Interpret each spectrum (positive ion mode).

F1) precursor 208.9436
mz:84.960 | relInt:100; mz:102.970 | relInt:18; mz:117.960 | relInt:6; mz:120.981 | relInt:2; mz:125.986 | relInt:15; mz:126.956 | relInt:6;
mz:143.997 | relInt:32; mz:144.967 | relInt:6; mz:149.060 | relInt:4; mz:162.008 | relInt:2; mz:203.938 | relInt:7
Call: Likely inorganic or metal-containing ion. Estimated probability 0.80. It comes off at 6.5 min.

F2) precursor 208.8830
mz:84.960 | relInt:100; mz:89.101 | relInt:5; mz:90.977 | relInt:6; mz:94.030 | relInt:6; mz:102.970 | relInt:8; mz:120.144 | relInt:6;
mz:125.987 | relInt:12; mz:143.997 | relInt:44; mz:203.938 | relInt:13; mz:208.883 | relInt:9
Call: Likely inorganic or metal-containing ion. Estimated probability 0.80. It comes off at 6.7 min.

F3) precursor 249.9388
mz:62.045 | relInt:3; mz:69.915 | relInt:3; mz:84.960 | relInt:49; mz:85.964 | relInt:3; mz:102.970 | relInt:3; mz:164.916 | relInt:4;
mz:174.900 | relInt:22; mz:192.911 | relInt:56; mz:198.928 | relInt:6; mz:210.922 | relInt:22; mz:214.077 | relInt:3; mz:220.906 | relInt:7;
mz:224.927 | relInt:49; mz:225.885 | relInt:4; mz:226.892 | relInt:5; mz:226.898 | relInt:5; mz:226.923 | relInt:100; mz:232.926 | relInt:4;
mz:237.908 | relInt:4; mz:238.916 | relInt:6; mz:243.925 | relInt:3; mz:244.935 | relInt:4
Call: Likely inorganic or metal-containing ion. Estimated probability 0.80. It comes off at 6.9 min.

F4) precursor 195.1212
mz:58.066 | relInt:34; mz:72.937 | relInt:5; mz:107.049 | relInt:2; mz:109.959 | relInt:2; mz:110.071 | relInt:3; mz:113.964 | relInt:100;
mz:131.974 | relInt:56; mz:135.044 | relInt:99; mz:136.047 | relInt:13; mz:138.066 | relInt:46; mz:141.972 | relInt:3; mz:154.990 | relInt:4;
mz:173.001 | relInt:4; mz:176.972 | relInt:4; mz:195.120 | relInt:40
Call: No confident match or formula. It comes off at 7.2 min.

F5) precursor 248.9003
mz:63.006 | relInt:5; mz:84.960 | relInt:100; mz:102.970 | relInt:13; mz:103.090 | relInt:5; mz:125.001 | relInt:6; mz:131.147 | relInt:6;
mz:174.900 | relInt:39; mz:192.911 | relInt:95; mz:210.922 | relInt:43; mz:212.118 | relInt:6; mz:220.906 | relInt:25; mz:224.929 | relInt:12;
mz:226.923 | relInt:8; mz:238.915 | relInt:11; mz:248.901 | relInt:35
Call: Likely inorganic or metal-containing ion. Estimated probability 0.80. It comes off at 9.0 min.

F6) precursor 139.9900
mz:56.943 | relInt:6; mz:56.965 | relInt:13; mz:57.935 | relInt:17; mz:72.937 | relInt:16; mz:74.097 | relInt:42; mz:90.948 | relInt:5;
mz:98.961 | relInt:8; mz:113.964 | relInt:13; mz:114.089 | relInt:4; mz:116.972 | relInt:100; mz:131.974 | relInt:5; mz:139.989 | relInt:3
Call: Likely inorganic or metal-containing ion. Estimated probability 0.80. It comes off at 10.0 min.

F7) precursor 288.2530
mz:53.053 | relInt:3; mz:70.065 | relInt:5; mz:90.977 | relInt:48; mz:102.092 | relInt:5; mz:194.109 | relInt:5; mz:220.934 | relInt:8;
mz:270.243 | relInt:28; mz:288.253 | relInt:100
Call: Mass differences fit H2O to 270.243. It comes off at 10.1 min.

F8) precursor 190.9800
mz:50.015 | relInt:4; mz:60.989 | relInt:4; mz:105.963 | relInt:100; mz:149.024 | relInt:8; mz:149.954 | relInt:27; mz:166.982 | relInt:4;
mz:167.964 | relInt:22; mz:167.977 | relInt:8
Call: Likely inorganic or metal-containing ion. Estimated probability 0.80. It comes off at 10.2 min.

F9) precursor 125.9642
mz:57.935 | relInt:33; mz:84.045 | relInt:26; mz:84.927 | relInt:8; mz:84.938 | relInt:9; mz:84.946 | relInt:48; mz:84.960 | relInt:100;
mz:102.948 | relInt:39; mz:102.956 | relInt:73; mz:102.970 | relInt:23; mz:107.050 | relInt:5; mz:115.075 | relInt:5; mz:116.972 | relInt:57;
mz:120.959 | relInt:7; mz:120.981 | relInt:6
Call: Likely inorganic or metal-containing ion. Estimated probability 0.80. It comes off at 10.4 min.

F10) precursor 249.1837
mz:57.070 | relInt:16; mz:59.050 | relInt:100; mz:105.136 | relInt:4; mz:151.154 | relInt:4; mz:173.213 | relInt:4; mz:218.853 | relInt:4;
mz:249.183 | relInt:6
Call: Best ion formula, uncertain: C16H25O2+. This scan alone may not settle the call. Estimated probability 0.53. It comes off at 10.5 min.
Annotated peaks: 249.183 C16H25O2+ (precursor); 59.050 C3H7O+; 57.070 C4H9+
Ranked candidates for C16H24O2 [M+H]+: 3',5'-Bis(tert-butyl)-4'-hydroxyacetophenone, CC(=O)c1cc(C(C)(C)C)c(O)c(C(C)(C)C)c1: 0.34; none of these: 0.66

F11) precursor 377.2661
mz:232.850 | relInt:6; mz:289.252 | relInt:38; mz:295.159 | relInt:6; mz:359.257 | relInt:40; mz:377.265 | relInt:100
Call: Best ion formula, uncertain: C21H38NaO4+. Estimated probability 0.64. It comes off at 10.6 min.
Annotated peaks: 377.265 C21H38NaO4+ (precursor); 359.257 C21H36NaO3+ (loss of H2O)
Ranked candidates for C21H38O4 [M+Na]+: Rioprostil, CCCCC(C)(O)CC=CC1C(O)CC(=O)C1CCCCCCCO: 0.34; none of these: 0.66

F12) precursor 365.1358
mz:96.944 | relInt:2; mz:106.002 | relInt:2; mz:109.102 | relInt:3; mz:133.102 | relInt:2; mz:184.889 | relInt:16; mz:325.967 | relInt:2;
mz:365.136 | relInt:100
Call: No confident match or formula. It comes off at 10.6 min.

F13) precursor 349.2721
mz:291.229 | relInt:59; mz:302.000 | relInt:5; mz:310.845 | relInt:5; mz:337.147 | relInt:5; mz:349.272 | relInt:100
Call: Best ion formula, uncertain: C20H38NaO3+. Another ion of the same compound would help confirm this. Estimated probability 0.63. It comes off at 10.6 min.
Annotated peaks: 349.272 C20H38NaO3+ (precursor); 291.229 C17H32NaO2+ (loss of C3H6O)

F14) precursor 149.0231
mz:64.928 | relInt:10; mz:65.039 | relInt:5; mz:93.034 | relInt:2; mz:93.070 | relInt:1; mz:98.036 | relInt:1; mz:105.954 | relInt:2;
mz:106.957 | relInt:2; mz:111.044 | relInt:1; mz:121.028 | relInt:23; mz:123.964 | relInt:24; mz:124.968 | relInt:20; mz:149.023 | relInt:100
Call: The ion is C8H5O3+. It comes off at 10.6 min.

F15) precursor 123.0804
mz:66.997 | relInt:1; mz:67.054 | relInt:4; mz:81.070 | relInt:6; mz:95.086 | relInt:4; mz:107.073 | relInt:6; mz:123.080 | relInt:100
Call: Ion C8H11O+, likely [M+H]+ of C8H10O; structure open. Estimated probability 0.78. It comes off at 10.7 min.
Annotated peaks: 123.080 C8H11O+ (precursor); 95.086 C7H11+ (loss of CO); 81.070 C6H9+ (loss of C2H2O); 67.054 C5H7+ (loss of C3H4O)
Ranked candidates for C8H10O [M+H]+: 1,2,3,5-tetrahydropentalen-2-ol, OC1CC2=CCC=C2C1: 0.13; 4-methyl-2-methylidenehexa-3,5-dienal, C=CC(C)=CC(=C)C=O: 0.07; spiro[bicyclo[2.2.1]hept-2-ene-7,2'-oxirane], C1=CC2CCC1C21CO1: 0.05; 2-propan-2-ylcyclopenta-2,4-dien-1-one, CC(C)C1=CC=CC1=O: 0.04; none of these: 0.71

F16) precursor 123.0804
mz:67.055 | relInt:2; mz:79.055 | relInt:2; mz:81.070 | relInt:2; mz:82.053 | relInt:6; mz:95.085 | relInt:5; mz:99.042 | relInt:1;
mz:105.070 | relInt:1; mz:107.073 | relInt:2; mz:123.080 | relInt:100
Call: The ion is C8H11O+. Estimated probability 1.00. It comes off at 11.3 min.
Annotated peaks: 123.080 C8H11O+ (precursor); 105.070 C8H9+ (loss of H2O); 95.085 C7H11+ (loss of CO); 81.070 C6H9+ (loss of C2H2O); 79.055 C6H7+ (loss of C2H4O); 67.055 C5H7+ (loss of C3H4O)

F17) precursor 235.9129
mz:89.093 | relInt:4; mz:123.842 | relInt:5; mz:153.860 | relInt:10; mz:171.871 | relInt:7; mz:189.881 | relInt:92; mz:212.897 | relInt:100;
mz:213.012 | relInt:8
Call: Likely inorganic or metal-containing ion. Estimated probability 0.80. It comes off at 11.4 min.

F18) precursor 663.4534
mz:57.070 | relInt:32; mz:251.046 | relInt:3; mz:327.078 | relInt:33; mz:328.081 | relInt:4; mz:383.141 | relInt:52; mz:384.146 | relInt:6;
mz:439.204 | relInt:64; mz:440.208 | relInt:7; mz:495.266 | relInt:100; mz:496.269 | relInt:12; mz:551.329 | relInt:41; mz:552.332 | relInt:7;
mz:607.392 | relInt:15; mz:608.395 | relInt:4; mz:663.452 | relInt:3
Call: [M+H]+ of C42H63O4P; probably Tris(2,4-di-tert-butylphenyl)phosphate, CC(C)(C)c1ccc(OP(=O)(Oc2ccc(C(C)(C)C)cc2C(C)(C)C)Oc2ccc(C(C)(C)C)cc2C(C)(C)C)c(C(C)(C)C)c1 or a near isomer. Likely class: Organic phosphoric acids and derivatives. Estimated probability 0.73. It comes off at 12.3 min.
Annotated peaks: 663.452 C42H64O4P+ (precursor); 607.392 C38H56O4P+ (loss of C4H8); 551.329 C34H48O4P+; 495.266 C30H40O4P+; 439.204 C26H32O4P+; 383.141 C22H24O4P+; 327.078 C18H16O4P+; 57.070 C4H9+
Ranked candidates for C42H63O4P [M+H]+: Tris(2,4-di-tert-butylphenyl)phosphate, CC(C)(C)c1ccc(OP(=O)(Oc2ccc(C(C)(C)C)cc2C(C)(C)C)Oc2ccc(C(C)(C)C)cc2C(C)(C)C)c(C(C)(C)C)c1: 0.41; none of these: 0.59

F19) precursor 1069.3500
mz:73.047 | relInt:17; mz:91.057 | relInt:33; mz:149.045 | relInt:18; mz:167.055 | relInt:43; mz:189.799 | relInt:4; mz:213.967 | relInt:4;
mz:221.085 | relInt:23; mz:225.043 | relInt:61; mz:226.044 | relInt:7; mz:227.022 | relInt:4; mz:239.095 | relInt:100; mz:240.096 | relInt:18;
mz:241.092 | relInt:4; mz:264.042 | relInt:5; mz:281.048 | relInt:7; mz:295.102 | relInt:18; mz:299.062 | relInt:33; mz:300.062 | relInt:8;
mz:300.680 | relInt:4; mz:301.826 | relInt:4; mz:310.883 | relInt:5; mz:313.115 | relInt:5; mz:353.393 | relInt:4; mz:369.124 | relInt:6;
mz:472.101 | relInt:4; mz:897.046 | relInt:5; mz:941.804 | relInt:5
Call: Likely siloxane background ion. Estimated probability 0.95. It comes off at 13.6 min.

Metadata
Acquired on: Q Exactive
This injection: run type: blank
Dataset: ONR Primary - Rat - fecal
Tags: ONR, Stool, metabolomics, sleep, GNPS
